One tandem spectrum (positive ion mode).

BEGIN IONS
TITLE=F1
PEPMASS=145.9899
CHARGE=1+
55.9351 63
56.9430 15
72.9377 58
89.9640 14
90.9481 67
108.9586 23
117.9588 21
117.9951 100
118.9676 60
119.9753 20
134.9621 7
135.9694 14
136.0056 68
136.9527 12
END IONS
Likely inorganic or metal-containing ion. Retention time: 0.3 min.

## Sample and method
Mass spectrometer: Q Exactive HF
Study design: Native and non-targeted metabolomics of cell extracts from Synechococcus elongatus PCC 7942 and Escherichia coli, wild type versus a deletion of the cutA gene, extracted with 20% or 80% methanol. Media (BG11, LB) are included as controls.
Preparation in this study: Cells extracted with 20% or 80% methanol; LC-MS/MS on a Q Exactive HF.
Extract: 20% methanol
Medium: LB
Run type: medium control
Project: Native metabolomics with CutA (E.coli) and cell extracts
